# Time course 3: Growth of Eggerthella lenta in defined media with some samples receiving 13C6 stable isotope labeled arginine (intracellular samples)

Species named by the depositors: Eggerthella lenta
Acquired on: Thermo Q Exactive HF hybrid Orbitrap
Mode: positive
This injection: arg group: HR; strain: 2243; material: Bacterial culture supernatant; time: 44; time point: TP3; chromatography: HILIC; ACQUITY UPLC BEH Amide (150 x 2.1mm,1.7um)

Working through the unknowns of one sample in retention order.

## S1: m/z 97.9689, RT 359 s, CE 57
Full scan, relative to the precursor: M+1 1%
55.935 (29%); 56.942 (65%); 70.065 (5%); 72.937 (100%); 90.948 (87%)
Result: Reads as inorganic or metal-containing ion.

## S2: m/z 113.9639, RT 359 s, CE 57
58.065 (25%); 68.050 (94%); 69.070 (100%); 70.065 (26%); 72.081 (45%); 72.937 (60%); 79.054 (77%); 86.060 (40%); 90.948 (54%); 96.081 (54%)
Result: Reads as iron adduct ion (FeC2H4NO+).

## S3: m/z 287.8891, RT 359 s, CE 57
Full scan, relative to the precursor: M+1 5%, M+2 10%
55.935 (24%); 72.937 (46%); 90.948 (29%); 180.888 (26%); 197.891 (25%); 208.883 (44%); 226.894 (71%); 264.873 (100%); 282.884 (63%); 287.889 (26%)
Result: Reads as inorganic or metal-containing ion.

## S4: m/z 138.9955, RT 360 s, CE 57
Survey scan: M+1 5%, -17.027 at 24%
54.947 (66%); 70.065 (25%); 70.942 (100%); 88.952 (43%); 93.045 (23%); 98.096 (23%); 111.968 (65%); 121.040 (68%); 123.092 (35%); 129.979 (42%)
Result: Reads as inorganic or metal-containing ion.

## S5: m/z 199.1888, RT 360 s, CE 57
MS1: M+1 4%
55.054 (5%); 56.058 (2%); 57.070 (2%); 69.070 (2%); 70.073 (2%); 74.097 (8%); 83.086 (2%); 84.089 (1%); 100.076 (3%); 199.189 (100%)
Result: Small ions: 74.097 C4H12N+.

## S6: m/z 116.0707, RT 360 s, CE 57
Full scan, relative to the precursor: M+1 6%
70.065 (100%) = C4H8N+ (loss of CH2O2); 72.081 (13%) = C4H10N+ (loss of CO2); 116.071 (11%) = C5H10NO2+ (precursor)
Result: Ion C5H10NO2+, likely [M+H]+ of C5H9NO2; structure open. Likely class: Carboxylic acids and derivatives.
Candidates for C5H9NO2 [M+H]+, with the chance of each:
- Proline, O=C(O)C1CCCN1, p=0.32
- not listed, p=0.68

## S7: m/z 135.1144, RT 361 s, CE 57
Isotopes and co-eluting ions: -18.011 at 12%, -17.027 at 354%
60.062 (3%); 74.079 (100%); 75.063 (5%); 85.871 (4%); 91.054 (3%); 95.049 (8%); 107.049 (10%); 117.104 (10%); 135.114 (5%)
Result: Not annotated.

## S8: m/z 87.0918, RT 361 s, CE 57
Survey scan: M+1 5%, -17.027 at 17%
59.061 (4%) = C2H7N2+ (loss of C2H4); 70.065 (45%) = C4H8N+ (loss of NH3); 87.092 (100%) = C4H11N2+ (precursor)
Result: Ion C4H11N2+, likely [M+H]+ of C4H10N2; structure open.
Candidates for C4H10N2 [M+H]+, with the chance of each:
- 3-iminobutan-2-amine, CC(=N)C(C)N, p=0.11
- 2-methylcyclopropane-1,1-diamine, CC1CC1(N)N, p=0.06
- but-2-ene-1,1-diamine, CC=CC(N)N, p=0.03
- not listed, p=0.80
